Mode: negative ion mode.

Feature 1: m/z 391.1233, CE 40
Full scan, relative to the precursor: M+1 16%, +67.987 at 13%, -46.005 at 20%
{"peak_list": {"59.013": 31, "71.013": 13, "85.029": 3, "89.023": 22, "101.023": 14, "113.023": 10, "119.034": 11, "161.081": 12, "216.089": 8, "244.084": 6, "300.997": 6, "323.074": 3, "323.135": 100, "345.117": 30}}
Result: The ion is C14H24NaO11-. This ion alone may not settle the call. Retention time: 323 s.

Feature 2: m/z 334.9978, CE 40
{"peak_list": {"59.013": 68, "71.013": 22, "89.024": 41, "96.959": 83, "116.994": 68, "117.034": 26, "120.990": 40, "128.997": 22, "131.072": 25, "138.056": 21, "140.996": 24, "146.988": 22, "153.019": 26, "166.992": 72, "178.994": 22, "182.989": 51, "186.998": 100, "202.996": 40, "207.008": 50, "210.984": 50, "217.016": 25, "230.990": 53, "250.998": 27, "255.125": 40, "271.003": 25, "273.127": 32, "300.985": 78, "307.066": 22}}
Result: No confident formula. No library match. The spectrum may be mixed. Retention time: 326 s.

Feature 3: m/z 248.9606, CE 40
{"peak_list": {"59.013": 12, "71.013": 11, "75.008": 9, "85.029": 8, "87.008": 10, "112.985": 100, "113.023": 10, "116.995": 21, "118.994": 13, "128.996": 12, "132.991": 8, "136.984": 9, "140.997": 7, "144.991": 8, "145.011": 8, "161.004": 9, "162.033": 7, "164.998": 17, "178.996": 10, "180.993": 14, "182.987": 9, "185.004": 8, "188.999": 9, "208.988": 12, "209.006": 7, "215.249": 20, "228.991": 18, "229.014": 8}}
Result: No confident formula. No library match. The spectrum may be mixed. Retention time: 323 s.

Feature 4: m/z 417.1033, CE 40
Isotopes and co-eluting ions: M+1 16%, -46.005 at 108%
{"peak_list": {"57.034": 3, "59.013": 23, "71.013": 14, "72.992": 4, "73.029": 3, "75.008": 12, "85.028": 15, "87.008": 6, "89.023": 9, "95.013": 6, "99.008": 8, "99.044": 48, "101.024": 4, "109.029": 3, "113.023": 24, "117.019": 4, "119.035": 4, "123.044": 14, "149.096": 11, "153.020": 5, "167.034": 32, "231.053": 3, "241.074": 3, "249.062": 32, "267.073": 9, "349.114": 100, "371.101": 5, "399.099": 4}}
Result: No confident formula. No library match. Retention time: 323 s.

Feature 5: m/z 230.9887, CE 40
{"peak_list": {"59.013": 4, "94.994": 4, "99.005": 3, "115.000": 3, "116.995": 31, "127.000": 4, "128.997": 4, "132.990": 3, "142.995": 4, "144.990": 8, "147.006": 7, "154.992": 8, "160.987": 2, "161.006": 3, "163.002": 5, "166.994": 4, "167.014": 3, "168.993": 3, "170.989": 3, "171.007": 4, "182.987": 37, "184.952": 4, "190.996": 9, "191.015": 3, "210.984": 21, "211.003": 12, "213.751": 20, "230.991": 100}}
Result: No confident formula. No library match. The spectrum may be mixed. Retention time: 324 s.

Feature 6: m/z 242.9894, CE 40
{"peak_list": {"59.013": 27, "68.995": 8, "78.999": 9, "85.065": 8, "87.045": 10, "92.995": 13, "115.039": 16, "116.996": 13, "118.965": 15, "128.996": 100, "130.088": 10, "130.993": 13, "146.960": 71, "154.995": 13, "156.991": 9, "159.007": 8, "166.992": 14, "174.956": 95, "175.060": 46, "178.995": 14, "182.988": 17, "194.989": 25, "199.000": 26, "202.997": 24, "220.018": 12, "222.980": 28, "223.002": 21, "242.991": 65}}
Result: No confident formula. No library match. The spectrum may be mixed. Retention time: 325 s.

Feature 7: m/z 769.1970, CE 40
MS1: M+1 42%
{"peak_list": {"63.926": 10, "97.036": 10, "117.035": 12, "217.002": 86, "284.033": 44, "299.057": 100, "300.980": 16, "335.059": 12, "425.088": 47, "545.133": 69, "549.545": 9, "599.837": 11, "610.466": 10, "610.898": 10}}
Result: The ion is C37H37O18-. This scan alone may not settle the call. Retention time: 327 s.

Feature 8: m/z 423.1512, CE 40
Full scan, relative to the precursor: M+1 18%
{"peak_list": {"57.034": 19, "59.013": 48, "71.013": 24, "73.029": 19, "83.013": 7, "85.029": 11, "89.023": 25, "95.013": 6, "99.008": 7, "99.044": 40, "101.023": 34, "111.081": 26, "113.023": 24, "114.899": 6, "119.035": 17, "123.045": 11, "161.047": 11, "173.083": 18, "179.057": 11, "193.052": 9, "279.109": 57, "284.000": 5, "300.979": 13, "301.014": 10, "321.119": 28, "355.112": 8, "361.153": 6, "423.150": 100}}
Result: Precursor loses C12H20O10 to 99.044. Ion C17H27O12-, likely [M-H]- of C17H28O12; structure open. Retention time: 324 s.

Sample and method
Organism: Triticum aestivum
Mass spectrometer: Thermo Q Exactive HF-X Orbitrap
Study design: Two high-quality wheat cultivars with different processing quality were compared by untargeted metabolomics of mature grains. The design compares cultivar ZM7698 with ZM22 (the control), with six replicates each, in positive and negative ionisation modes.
Run details: extract: 80% methanol; method: negative polarity, C18; material: grain; strain: Zhengmai 7698; chromatography: Reversed phase; Thermo Hypersil GOLD C18 (100 x 2.1mm, 1.9um)
Project: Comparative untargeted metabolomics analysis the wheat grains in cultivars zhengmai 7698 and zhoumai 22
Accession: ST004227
